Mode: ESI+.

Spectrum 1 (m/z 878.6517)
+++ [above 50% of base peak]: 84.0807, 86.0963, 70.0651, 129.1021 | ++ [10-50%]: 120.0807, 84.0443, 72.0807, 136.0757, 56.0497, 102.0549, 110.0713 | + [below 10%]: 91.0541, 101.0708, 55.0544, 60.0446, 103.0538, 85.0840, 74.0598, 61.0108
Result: Fragments with one fitting formula: 120.0807 C8H10N+, 86.0963 C5H12N+, 84.0807 C5H10N+, 84.0443 C4H6NO+, 70.0651 C4H8N+. Possible markers: 120.0807 (phenylalanine immonium), 86.0963 (leucine or isoleucine immonium), 84.0807 (lysine or pipecolate immonium). No formula scored well. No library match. Retention 312 s.

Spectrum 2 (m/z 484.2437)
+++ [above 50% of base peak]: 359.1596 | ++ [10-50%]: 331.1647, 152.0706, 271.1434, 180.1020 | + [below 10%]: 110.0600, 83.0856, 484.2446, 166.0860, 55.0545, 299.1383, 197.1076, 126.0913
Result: Fragments: 359.1596 C19H23N2O5+, 331.1647 C18H23N2O4+, 152.0706 C8H10NO2+. Likely formula C26H33N3O6 ([M+H]+, ion C26H34N3O6+). Likely class: Tetrapyrroles and derivatives. Estimated probability 0.87. Retention 314 s.

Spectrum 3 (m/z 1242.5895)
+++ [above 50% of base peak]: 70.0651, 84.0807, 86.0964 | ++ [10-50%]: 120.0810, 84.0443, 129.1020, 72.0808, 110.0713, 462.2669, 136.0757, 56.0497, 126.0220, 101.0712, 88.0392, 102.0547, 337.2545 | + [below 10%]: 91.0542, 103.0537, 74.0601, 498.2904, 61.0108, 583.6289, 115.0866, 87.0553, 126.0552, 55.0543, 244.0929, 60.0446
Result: Fragments with one fitting formula: 120.0810 C8H10N+, 86.0964 C5H12N+, 84.0807 C5H10N+, 84.0443 C4H6NO+, 70.0651 C4H8N+. Possible markers: 120.0810 (phenylalanine immonium), 86.0964 (leucine or isoleucine immonium), 84.0807 (lysine or pipecolate immonium). No formula scored well. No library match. Retention 314 s.

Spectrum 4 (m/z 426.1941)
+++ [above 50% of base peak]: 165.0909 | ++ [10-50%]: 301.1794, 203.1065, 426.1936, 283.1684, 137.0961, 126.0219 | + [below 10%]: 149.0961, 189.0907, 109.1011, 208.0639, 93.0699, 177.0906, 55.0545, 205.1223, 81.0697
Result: Peaks explained: 301.1794 C19H25O3+, 283.1684 C19H23O2+, 203.1065 C13H15O2+, 165.0909 C10H13O2+, 137.0961 C9H13O+, 126.0219 C2H8NO3S+. Likely formula C21H31NO6S ([M+H]+, ion C21H32NO6S+). Estimated probability 0.82. Retention 317 s.

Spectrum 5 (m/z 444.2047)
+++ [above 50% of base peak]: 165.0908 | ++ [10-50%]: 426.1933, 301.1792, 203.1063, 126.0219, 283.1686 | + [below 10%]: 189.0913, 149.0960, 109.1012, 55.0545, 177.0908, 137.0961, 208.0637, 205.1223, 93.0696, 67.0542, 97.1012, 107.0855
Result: Mass differences fit H2O to 426.1933. Ion formula probably C21H34NO7S+. Another ion of the same compound would help confirm this. Estimated probability 0.83. Retention 317 s.

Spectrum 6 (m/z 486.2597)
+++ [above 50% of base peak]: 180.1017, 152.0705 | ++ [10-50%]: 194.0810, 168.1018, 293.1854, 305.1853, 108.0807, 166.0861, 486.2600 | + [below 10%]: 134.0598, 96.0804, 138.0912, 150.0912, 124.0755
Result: Fragments: 305.1853 C17H25N2O3+, 293.1854 C16H25N2O3+, 194.0810 C10H12NO3+, 180.1017 C10H14NO2+, 168.1018 C9H14NO2+, 152.0705 C8H10NO2+. Likely formula C26H35N3O6 ([M+H]+, ion C26H36N3O6+). Estimated probability 0.79. Retention 317 s.
Candidates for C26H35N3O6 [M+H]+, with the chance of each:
- 12% CCC1C(=O)NC(Cc2[nH]c(Cc3[nH]c(C=O)c(C)c3CCC(=O)O)c(CCC(=O)O)c2C)C1C (in silico)
- 88% none of these

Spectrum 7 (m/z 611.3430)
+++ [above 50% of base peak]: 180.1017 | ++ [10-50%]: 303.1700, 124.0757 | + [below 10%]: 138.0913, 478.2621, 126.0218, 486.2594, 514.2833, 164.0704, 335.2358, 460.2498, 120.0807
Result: Ion formula probably C33H47N4O7+. This spectrum alone may not be enough to confirm it. Estimated probability 0.53. Retention 318 s.

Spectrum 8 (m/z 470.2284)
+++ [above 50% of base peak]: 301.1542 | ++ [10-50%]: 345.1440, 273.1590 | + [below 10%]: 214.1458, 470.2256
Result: Formula candidates: C25H32N3O6+, score 0.35. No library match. Retention 319 s.

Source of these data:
Organism or sample type: Mus musculus
Acquired on: Q Exactive
Title: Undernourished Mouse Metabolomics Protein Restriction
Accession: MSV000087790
